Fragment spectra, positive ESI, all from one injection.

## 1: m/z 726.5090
(146.9828,1.00) (C2H5NaO4P+); (184.0743,0.03); (439.2258,0.03); (521.4597,0.45) (C33H61O4+); (541.4822,0.02); (542.4854,0.04); (543.4412,0.64) (C33H60NaO4+); (666.4788,0.02); (667.4338,0.24) (C35H65NaO8P+ (C3H9N lost)); (726.5086,0.10) (precursor)
C38H74NNaO8P+; most likely C38H74NO8P as [M+Na]+. No structure assigned. (p = 0.87). RT 16.6 min.

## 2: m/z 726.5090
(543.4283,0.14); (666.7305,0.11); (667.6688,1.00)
Best ion formula, uncertain: C38H74NNaO8P+. A better scan would help confirm this. Some main peaks are unassigned, so the spectrum may be mixed. RT 16.6 min.

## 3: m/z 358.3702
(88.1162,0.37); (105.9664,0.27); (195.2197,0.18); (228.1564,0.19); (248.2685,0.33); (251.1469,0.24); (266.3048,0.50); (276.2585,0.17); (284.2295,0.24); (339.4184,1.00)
Best ion formula, uncertain: C22H48NO2+. RT 16.6 min.

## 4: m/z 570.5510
(95.0861,0.28) (C7H11+); (97.1022,0.09) (C7H13+); (109.1019,0.20) (C8H13+); (121.1020,0.14) (C9H13+); (123.1173,0.07) (C9H15+); (135.1179,0.10) (C10H15+); (225.2225,0.18) (C15H29O+); (254.2875,0.07); (272.2983,0.14); (570.5511,1.00) (precursor)
Best ion formula, uncertain: C35H72NO4+. A better scan would help confirm this. (p = 0.63). RT 16.6 min.

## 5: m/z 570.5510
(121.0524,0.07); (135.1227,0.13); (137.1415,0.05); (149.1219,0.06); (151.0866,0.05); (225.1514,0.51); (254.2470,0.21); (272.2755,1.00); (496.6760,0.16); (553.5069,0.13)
Best ion formula, uncertain: C35H72NO4+. A better scan would help confirm this. Some main peaks are unassigned, so the spectrum may be mixed. RT 16.6 min.

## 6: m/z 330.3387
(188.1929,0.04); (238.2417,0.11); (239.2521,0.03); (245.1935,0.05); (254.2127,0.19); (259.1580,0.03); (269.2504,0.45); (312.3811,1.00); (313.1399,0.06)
Best ion formula, uncertain: C20H44NO2+. Some main peaks are unassigned, so the spectrum may be mixed. RT 16.7 min.

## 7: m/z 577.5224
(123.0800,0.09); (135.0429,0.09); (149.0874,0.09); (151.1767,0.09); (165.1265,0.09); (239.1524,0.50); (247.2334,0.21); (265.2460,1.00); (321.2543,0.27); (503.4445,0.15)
Ion formula C37H69O4+; adduct and structure open. A better scan would help confirm this. Some main peaks are unassigned, so the spectrum may be mixed. RT 16.7 min.

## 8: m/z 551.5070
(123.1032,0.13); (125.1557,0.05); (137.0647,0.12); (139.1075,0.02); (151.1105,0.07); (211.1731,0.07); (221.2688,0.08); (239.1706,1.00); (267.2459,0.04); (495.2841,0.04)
Ion formula C35H67O4+; adduct and structure open. A better scan would help confirm this. Some main peaks are unassigned, so the spectrum may be mixed. RT 16.7 min.

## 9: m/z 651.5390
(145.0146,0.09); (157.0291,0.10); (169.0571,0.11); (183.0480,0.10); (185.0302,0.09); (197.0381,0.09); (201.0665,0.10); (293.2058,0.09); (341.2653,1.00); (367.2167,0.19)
Best ion formula, uncertain: C43H71O4+. A better scan would help confirm this. RT 16.8 min.

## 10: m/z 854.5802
(184.0744,1.00) (C5H15NO4P+); (278.9008,0.05); (286.9919,0.71); (287.1752,0.05); (291.2343,0.08) (C19H31O2+); (298.9054,0.05); (376.4397,0.05); (411.7257,0.05); (507.0587,0.05); (781.8236,0.05)
Best ion formula, uncertain: C43H85NO13P+. (p = 0.51). RT 16.8 min.

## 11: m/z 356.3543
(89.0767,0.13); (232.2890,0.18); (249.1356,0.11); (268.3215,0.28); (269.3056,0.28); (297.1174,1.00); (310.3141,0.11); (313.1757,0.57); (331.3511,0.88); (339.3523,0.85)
Best ion formula, uncertain: C22H46NO2+. Some main peaks are unassigned, so the spectrum may be mixed. RT 16.8 min.

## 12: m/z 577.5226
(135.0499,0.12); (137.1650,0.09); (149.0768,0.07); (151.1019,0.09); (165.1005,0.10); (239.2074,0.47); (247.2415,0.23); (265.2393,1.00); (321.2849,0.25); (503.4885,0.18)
Best ion formula, uncertain: C37H69O4+. A better scan would help confirm this. Some main peaks are unassigned, so the spectrum may be mixed. RT 16.9 min.

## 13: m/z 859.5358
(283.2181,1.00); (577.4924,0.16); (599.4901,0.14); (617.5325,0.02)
Best ion formula, uncertain: C43H81NaO13P+. A better scan would help confirm this. (p = 0.72). RT 16.9 min.

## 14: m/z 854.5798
(133.0863,0.18) (C6H13O3+); (166.1550,0.06); (184.0744,1.00) (C5H15NO4P+); (247.2071,0.09) (C17H27O+); (291.2324,0.09); (339.1290,0.06); (534.6113,0.06); (616.1078,0.07); (753.9627,0.06); (842.0262,0.06)
Best ion formula, uncertain: C43H85NO13P+. (p = 0.51). RT 16.9 min.

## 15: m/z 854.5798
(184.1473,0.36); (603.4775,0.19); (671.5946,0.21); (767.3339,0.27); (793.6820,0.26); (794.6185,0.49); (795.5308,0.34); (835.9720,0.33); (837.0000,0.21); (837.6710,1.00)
Best ion formula, uncertain: C43H85NO13P+. Some main peaks are unassigned, so the spectrum may be mixed. RT 16.9 min.

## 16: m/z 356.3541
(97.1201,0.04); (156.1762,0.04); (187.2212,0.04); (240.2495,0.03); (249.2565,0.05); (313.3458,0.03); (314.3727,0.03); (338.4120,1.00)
Ion formula C22H46NO2+; adduct and structure open. Some main peaks are unassigned, so the spectrum may be mixed. RT 17.0 min.

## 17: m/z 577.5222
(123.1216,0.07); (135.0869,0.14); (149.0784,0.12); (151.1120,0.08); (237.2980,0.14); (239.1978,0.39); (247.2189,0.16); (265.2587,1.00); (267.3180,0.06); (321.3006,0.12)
Ion formula C37H69O4+; adduct and structure open. A better scan would help confirm this. Some main peaks are unassigned, so the spectrum may be mixed. RT 17.0 min.

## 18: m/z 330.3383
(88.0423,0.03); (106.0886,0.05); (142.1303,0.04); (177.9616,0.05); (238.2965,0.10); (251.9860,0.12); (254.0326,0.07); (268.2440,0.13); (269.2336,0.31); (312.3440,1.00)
Best ion formula, uncertain: C20H44NO2+. Some main peaks are unassigned, so the spectrum may be mixed. RT 17.0 min.

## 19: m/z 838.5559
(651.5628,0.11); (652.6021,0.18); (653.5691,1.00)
Best ion formula, uncertain: C46H79NO10P+. What was isolated is the M+2 isotope of that ion. RT 17.0 min.

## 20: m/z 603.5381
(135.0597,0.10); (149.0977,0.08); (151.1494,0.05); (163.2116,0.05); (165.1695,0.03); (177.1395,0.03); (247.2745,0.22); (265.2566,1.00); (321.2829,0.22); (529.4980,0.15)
Best ion formula, uncertain: C39H71O4+. Some main peaks are unassigned, so the spectrum may be mixed. RT 17.1 min.

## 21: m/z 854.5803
(184.0930,0.10); (626.3259,0.09); (767.5289,0.16); (793.6362,0.14); (794.5956,0.48); (795.5763,0.29); (835.6477,0.14); (836.9510,0.29); (837.5540,1.00) (C43H82O13P+ (NH3 lost)); (838.2645,0.12)
Best ion formula, uncertain: C43H85NO13P+. A better scan would help confirm this. (p = 0.73). RT 17.1 min.

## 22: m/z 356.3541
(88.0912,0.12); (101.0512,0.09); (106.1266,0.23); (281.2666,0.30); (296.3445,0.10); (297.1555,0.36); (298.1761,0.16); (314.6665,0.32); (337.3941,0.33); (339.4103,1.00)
Best ion formula, uncertain: C22H46NO2+. Some main peaks are unassigned, so the spectrum may be mixed. RT 17.1 min.

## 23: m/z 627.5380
(91.0548,0.22) (C7H7+); (95.0861,0.43) (C7H11+); (97.1018,0.16) (C7H13+); (105.0705,0.18) (C8H9+); (109.1019,0.22) (C8H13+); (119.0863,0.26) (C9H11+); (133.1020,0.19) (C10H13+); (203.1807,0.24) (C15H23+); (341.3071,1.00) (C21H41O3+); (627.5385,0.45) (precursor)
Best ion formula, uncertain: C41H71O4+. RT 17.1 min.

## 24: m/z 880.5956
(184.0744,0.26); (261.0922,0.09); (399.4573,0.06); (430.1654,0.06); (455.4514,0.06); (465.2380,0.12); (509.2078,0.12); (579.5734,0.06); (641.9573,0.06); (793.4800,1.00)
Best ion formula, uncertain: C45H87NO13P+. A better scan would help confirm this. RT 17.1 min.

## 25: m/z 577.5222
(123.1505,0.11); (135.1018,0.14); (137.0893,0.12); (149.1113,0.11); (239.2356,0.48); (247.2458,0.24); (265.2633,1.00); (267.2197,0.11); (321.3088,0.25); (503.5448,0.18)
Best ion formula, uncertain: C37H69O4+. Some main peaks are unassigned, so the spectrum may be mixed. RT 17.1 min.

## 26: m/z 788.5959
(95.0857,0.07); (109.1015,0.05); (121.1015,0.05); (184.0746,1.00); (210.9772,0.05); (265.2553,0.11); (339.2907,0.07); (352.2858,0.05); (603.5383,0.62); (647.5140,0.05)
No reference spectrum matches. Formula: undetermined. Fragments with one fitting formula: 121.1015 C9H13+, 109.1015 C8H13+, 95.0857 C7H11+. RT 17.2 min.

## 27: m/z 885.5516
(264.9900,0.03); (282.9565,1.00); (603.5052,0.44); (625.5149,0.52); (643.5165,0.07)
Best ion formula, uncertain: C45H83NaO13P+. RT 17.2 min.

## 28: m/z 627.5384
(91.0548,0.24) (C7H7+); (93.0705,0.16) (C7H9+); (95.0861,0.40) (C7H11+); (105.0706,0.18) (C8H9+); (109.1019,0.23) (C8H13+); (119.0863,0.27) (C9H11+); (133.1021,0.20) (C10H13+); (203.1808,0.24) (C15H23+); (341.3072,1.00) (C21H41O3+); (627.5387,0.45) (precursor)
Best ion formula, uncertain: C41H71O4+. RT 17.2 min.

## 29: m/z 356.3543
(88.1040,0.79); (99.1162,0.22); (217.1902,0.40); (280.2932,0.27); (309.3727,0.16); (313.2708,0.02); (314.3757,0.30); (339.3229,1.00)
Ion formula C22H46NO2+; adduct and structure open. RT 17.3 min.

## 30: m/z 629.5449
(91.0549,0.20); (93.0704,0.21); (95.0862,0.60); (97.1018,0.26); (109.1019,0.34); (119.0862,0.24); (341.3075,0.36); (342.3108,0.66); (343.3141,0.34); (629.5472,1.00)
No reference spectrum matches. Formula: undetermined. Fragments with one fitting formula: 119.0862 C9H11+, 109.1019 C8H13+, 97.1018 C7H13+, 95.0862 C7H11+, 93.0704 C7H9+, 91.0549 C7H7+. RT 17.3 min.

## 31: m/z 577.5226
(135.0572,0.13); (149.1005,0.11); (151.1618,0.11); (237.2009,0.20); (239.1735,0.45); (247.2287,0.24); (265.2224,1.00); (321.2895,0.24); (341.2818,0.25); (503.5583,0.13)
Best ion formula, uncertain: C37H69O4+. A better scan would help confirm this. Some main peaks are unassigned, so the spectrum may be mixed. RT 17.3 min.

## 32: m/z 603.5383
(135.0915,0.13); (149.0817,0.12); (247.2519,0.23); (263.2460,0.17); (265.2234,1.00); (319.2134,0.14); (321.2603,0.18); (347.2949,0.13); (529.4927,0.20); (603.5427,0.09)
Ion formula C39H71O4+; adduct and structure open. A better scan would help confirm this. Some main peaks are unassigned, so the spectrum may be mixed. RT 17.4 min.

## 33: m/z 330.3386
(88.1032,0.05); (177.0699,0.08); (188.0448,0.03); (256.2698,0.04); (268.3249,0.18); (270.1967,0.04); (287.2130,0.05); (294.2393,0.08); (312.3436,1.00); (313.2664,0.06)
Best ion formula, uncertain: C20H44NO2+. Some main peaks are unassigned, so the spectrum may be mixed. RT 17.4 min.

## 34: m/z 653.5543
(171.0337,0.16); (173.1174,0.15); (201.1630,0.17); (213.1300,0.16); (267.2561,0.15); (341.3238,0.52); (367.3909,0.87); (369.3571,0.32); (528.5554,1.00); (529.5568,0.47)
Ion formula C43H73O4+; adduct and structure open. A better scan would help confirm this. Some main peaks are unassigned, so the spectrum may be mixed. RT 17.4 min.

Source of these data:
Organism: Homo sapiens
Instrument: LTQ Orbitrap Velos
Study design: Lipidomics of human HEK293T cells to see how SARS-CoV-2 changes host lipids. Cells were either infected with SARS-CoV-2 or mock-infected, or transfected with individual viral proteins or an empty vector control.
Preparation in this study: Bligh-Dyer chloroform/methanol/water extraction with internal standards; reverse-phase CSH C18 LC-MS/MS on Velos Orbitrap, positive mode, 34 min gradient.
Time: 48 h
Strain: HEK293T
Treatment: viral protein E plasmid
Material: cells
Study: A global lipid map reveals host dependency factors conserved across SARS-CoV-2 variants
